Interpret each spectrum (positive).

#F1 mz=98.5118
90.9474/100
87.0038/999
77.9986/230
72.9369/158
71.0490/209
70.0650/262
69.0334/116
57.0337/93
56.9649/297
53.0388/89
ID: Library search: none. Formula: undetermined. Retention time: 1.5 min.

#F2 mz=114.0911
114.0910/999 <C6H12NO+ precursor>
97.0646/25 <C6H9O+ (loss of NH3)>
96.0805/81 <C6H10N+ (loss of H2O)>
90.9475/32
86.0710/52
79.0540/110 <C6H7+ (loss of H2O + NH3)>
72.9370/136
72.0807/22 <C4H10N+ (loss of C2H2O)>
69.0698/81 <C5H9+ (loss of CH3NO)>
68.0494/64 <C4H6N+ (loss of C2H6O)>
ID: [M+H]+ of C6H11NO; best candidate, uncertain: Caprolactam, OC1=NCCCCC1. (p = 0.53). Retention time: 1.5 min.
Structure candidates, most likely first: 0.53 Caprolactam, OC1=NCCCCC1 as [M+H]+ | 0.04 Aminocaproic acid, NCCCCCC(=O)O as [M+H-H2O]+ | 0.43 none of these

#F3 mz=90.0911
90.0911/516 <C4H12NO+ precursor>
79.0177/68
72.0806/999 <C4H10N+ (loss of H2O)>
70.0650/68
56.9649/418
ID: [M+H]+ of C4H11NO; a weak lead is Dimethylethanolamine, CN(C)CCO or something close to it. Class: Organonitrogen compounds. (p = 0.51). Retention time: 1.5 min.
Structure candidates for C4H11NO [M+H]+, most likely first: 0.49 Dimethylethanolamine, CN(C)CCO | 0.51 none of these

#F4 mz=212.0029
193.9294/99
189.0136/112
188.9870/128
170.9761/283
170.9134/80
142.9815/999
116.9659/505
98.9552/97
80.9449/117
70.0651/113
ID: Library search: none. Formula: undetermined. Retention time: 1.5 min.

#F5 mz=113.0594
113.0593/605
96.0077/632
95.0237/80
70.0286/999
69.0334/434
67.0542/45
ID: Best ion formula, uncertain: C6H9O2+. May be an in-source fragment. Retention time: 1.5 min.

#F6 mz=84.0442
84.0442/999 <C4H6NO+ precursor>
67.0542/17
56.0496/385 <C3H6N+ (loss of CO)>
55.0544/17
ID: Likely formula C4H5NO ([M+H]+, ion C4H6NO+). (p = 0.80). Retention time: 1.5 min.

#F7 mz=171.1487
171.1487/999 <C9H19N2O+ precursor>
142.9814/386
116.9659/408
89.0707/801 <C3H9N2O+ (loss of C6H10)>
88.9523/103
86.0962/108 <C5H12N+ (loss of C4H7NO)>
83.0853/276 <C6H11+ (loss of C3H8N2O)>
72.0806/196 <C4H10N+ (loss of C5H9NO)>
72.0443/948 <C3H6NO+ (loss of C6H13N)>
55.0544/379 <C4H7+ (loss of C5H12N2O)>
ID: Likely formula C9H18N2O ([M+H]+, ion C9H19N2O+). (p = 0.84). Retention time: 1.5 min.
Structure candidates for C9H18N2O [M+H]+, most likely first: 0.16 3-Cyclohexyl-1,1-dimethylurea, CN(C)C(=O)NC1CCCCC1 | 0.84 none of these

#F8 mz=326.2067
326.2078/126 <C16H28N3O4+ precursor>
213.1228/448 <C10H17N2O3+ (loss of C6H11NO)>
211.1438/277 <C11H19N2O2+ (loss of C5H9NO2)>
183.1490/121 <C10H19N2O+ (loss of C6H9NO3)>
116.0703/164 <C5H10NO2+>
98.0598/42 <C5H8NO+>
86.0962/214 <C5H12N+>
84.0805/73 <C5H10N+>
72.0805/47 <C4H10N+>
70.0651/999 <C4H8N+>
ID: [M+H]+ of C16H27N3O4; a weak lead is Ile-Pro-Pro, CCC(C)C(N)C(=O)N1CCCC1C(=O)N1CCCC1C(=O)O or something close to it. Class: Polypeptides. (p = 0.57). Retention time: 1.6 min.
Structure candidates for C16H27N3O4 [M+H]+, most likely first: 0.57 Ile-Pro-Pro, CCC(C)C(N)C(=O)N1CCCC1C(=O)N1CCCC1C(=O)O | 0.13 Leu-Pro-Pro, CC(C)CC(N)C(=O)N1CCCC1C(=O)N1CCCC1C(=O)O | 0.30 none of these

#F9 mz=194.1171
194.1170/999 <C11H16NO2+ precursor>
152.9862/77
140.9861/95
135.0437/601 <C8H7O2+ (loss of C3H9N)>
120.0805/103 <C8H10N+ (loss of C3H6O2)>
108.9607/116
107.0489/125 <C7H7O+ (loss of C4H9NO)>
98.0961/136 <C6H12N+ (loss of C5H4O2)>
98.0598/94 <C5H8NO+ (loss of C6H8O)>
58.0653/152 <C3H8N+ (loss of C8H8O2)>
ID: Likely formula C11H15NO2 ([M+H]+, ion C11H16NO2+). (p = 0.75). Retention time: 1.6 min.

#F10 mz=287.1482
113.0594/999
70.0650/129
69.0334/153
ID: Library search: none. Formula: undetermined. Fragments with one fitting formula: 113.0594 C6H9O2+, 70.0650 C4H8N+, 69.0334 C4H5O+. Retention time: 1.6 min.

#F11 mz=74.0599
74.0598/999 <C3H8NO+ precursor>
57.0336/315 <C3H5O+ (loss of NH3)>
56.0496/939 <C3H6N+ (loss of H2O)>
ID: [M+H]+ of C3H7NO; best candidate, uncertain: Aminoacetone, CC(=O)CN. (p = 0.52). Retention time: 1.6 min.
Structure candidates for C3H7NO [M+H]+, most likely first: 0.52 Aminoacetone, CC(=O)CN | 0.48 none of these

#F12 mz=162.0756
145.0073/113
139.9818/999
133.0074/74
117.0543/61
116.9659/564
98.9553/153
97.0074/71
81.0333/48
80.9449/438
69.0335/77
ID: Best ion formula, uncertain: C6H12NO4+. Some main peaks are unassigned, so the spectrum may be mixed. Retention time: 1.6 min.

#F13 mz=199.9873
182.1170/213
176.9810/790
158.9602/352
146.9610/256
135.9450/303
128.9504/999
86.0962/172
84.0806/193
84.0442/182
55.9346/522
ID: Likely iron adduct ion: FeC5H8N2O3+. (p = 0.95). Retention time: 1.6 min.

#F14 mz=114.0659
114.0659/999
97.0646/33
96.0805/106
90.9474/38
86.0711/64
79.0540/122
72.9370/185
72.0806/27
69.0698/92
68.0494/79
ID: Ion formula C4H8N3O+; adduct and structure open. Retention time: 1.6 min.

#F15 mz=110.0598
110.0598/999 <C6H8NO+ precursor>
96.0091/9
92.0491/17 <C6H6N+ (loss of H2O)>
87.0038/115
82.0649/140 <C5H8N+ (loss of CO)>
80.0493/12 <C5H6N+ (loss of CH2O)>
77.9986/16
68.0494/27 <C4H6N+ (loss of C2H2O)>
67.0416/23
65.0386/16 <C5H5+ (loss of CH3NO)>
ID: Best ion formula, uncertain: C6H8NO+. (p = 0.89). Retention time: 1.6 min.

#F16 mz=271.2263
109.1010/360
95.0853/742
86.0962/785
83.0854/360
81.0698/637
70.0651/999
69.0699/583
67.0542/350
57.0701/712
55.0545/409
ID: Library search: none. Formula: undetermined. Fragments with one fitting formula: 109.1010 C8H13+, 95.0853 C7H11+, 83.0854 C6H11+, 81.0698 C6H9+, 70.0651 C4H8N+, 69.0699 C5H9+, 67.0542 C5H7+, 57.0701 C4H9+, 55.0545 C4H7+. Commonly read as 70.0651 (proline immonium), though other structures fit. Retention time: 1.6 min.

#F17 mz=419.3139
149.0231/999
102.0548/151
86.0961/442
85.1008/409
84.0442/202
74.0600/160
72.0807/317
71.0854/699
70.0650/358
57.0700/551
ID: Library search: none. Formula: undetermined. Fragments with one fitting formula: 102.0548 C4H8NO2+, 86.0961 C5H12N+, 85.1008 C6H13+, 84.0442 C4H6NO+, 74.0600 C3H8NO+, 72.0807 C4H10N+, 71.0854 C5H11+, 70.0650 C4H8N+, 57.0700 C4H9+. Commonly read as 86.0961 (leucine or isoleucine immonium), 84.0442 (glutamate or glutamine fragment), 70.0650 (proline immonium), though other structures fit. Retention time: 1.6 min.

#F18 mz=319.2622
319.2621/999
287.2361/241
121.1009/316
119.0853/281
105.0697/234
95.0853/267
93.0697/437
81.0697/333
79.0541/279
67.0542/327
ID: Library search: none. Formula: undetermined. Neutral losses: CH4O to 287.2361. Fragments with one fitting formula: 121.1009 C9H13+, 119.0853 C9H11+, 105.0697 C8H9+, 95.0853 C7H11+, 93.0697 C7H9+, 81.0697 C6H9+, 79.0541 C6H7+, 67.0542 C5H7+. Retention time: 1.7 min.

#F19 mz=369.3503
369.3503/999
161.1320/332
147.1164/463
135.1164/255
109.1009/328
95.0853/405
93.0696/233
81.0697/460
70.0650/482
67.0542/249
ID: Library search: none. Formula: undetermined. Fragments with one fitting formula: 161.1320 C12H17+, 147.1164 C11H15+, 135.1164 C10H15+, 109.1009 C8H13+, 95.0853 C7H11+, 93.0696 C7H9+, 81.0697 C6H9+, 70.0650 C4H8N+, 67.0542 C5H7+. Commonly read as 70.0650 (proline immonium), though other structures fit. Retention time: 1.7 min.

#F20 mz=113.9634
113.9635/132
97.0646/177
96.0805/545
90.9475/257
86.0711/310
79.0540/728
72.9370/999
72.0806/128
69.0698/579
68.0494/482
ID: Likely iron adduct ion: FeC2H4NO+. (p = 0.97). Retention time: 1.7 min.

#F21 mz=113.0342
113.0342/999 <C4H5N2O2+ precursor>
96.0077/251 <C4H2NO2+ (loss of NH3)>
95.0237/35 <C4H3N2O+ (loss of H2O)>
70.0286/402 <C3H4NO+ (loss of HNCO)>
69.0334/204
67.0542/23
ID: [M+H]+ of C4H4N2O2; a weak lead is Uracil, O=c1cc[nH]c(=O)[nH]1 or something close to it. Class: Diazines. (p = 0.58). Retention time: 1.7 min.
Structure candidates for C4H4N2O2 [M+H]+, most likely first: 0.40 Uracil, O=c1cc[nH]c(=O)[nH]1 | 0.60 none of these

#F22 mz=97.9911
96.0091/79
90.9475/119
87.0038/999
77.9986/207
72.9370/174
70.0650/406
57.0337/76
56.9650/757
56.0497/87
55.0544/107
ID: Likely magnesium adduct ion: MgC2H4NS+. (p = 0.91). Retention time: 1.7 min.

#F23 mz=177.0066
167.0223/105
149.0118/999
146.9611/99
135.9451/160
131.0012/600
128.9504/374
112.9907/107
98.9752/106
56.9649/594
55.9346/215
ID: Reads as inorganic or metal-containing ion. (p = 0.80). Retention time: 1.7 min.

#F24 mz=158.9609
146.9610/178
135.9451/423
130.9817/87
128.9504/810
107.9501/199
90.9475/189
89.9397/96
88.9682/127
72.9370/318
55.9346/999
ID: Reads as inorganic or metal-containing ion. (p = 0.80). Retention time: 1.7 min.

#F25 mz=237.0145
237.0146/999 <C10H9N2OS2+ precursor>
193.9723/71
191.0270/51 <C9H7N2OS+ (loss of CH2S)>
177.0113/742 <C8H5N2OS+ (loss of C2H4S)>
152.0160/317 <C7H6NOS+ (loss of C3H3NS)>
120.0805/424
86.0057/135 <C3H4NS+ (loss of C7H5NOS)>
84.0806/60
70.0650/89
61.0107/552 <C2H5S+ (loss of C8H4N2OS)>
ID: [M+H]+ of C10H8N2OS2; best candidate, uncertain: 2-(4,5-dihydro-1,3-thiazol-2-yl)-1,3-benzothiazol-6-ol, Oc1ccc2nc(C3=NCCS3)sc2c1. Class: Benzothiazoles. (p = 0.50). Retention time: 1.7 min.
Structure candidates for C10H8N2OS2 [M+H]+, most likely first: 0.50 2-(4,5-dihydro-1,3-thiazol-2-yl)-1,3-benzothiazol-6-ol, Oc1ccc2nc(C3=NCCS3)sc2c1 | 0.04 2-(4,5-dihydro-1,3-thiazol-2-yl)-1,2-benzothiazol-3-one, O=c1c2ccccc2sn1C1=NCCS1 | 0.04 2-(4,5-dihydro-1,3-thiazol-2-yl)-1,3-benzothiazol-4-ol, Oc1cccc2sc(C3=NCCS3)nc12 | 0.42 none of these

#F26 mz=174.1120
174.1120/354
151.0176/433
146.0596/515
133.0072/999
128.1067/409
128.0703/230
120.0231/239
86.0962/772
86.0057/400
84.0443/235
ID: Likely formula C8H15NO3 ([M+H]+, ion C8H16NO3+). Retention time: 1.7 min.

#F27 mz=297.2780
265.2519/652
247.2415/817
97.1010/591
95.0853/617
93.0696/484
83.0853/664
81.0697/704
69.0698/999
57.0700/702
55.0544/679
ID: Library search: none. Formula: undetermined. Neutral losses: CH4O to 265.2519. Fragments with one fitting formula: 97.1010 C7H13+, 95.0853 C7H11+, 93.0696 C7H9+, 83.0853 C6H11+, 81.0697 C6H9+, 69.0698 C5H9+, 57.0700 C4H9+, 55.0544 C4H7+. Retention time: 1.7 min.

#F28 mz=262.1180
262.1159/247 <C13H16N3O3+ precursor>
216.1129/216 <C12H14N3O+ (loss of CH2O2)>
205.0969/312 <C11H13N2O2+ (loss of C2H3NO)>
188.0702/999 <C11H10NO2+ (loss of C2H6N2O)>
170.0594/133 <C11H8NO+ (loss of C2H8N2O2)>
159.0909/171 <C10H11N2+ (loss of C3H5NO3)>
146.0596/499 <C9H8NO+ (loss of C4H8N2O2)>
132.0805/377 <C9H10N+ (loss of C4H6N2O3)>
130.0650/207 <C9H8N+ (loss of C4H8N2O3)>
85.0395/155 <C3H5N2O+ (loss of C10H11NO2)>
ID: [M+H]+ of C13H15N3O3; a weak lead is Glycyl-tryptophan, NCC(=O)NC(Cc1c[nH]c2ccccc12)C(=O)O or something close to it. Class: Carboxylic acids and derivatives. (p = 0.67). Retention time: 1.8 min.
Structure candidates for C13H15N3O3 [M+H]+, most likely first: 0.67 Glycyl-tryptophan, NCC(=O)NC(Cc1c[nH]c2ccccc12)C(=O)O | 0.33 none of these

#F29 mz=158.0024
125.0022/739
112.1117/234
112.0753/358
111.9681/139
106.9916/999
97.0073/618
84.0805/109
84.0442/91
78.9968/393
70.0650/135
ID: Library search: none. Formula: undetermined. Retention time: 1.8 min.

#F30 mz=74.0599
74.0598/999 <C3H8NO+ precursor>
57.0336/306 <C3H5O+ (loss of NH3)>
56.0496/917 <C3H6N+ (loss of H2O)>
ID: [M+H]+ of C3H7NO; best candidate, uncertain: Aminoacetone, CC(=O)CN. (p = 0.52). Retention time: 1.8 min.
Structure candidates for C3H7NO [M+H]+, most likely first: 0.52 Aminoacetone, CC(=O)CN | 0.48 none of these

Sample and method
Sample origin: Mus musculus
Mass spectrometer: Q Exactive
Method: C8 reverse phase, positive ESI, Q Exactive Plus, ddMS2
Stomach position: middle
Time: 12 days
Material: stomach tissue
Health: Chagas disease (infected)
Project: Mice GIMap Stomach Positive
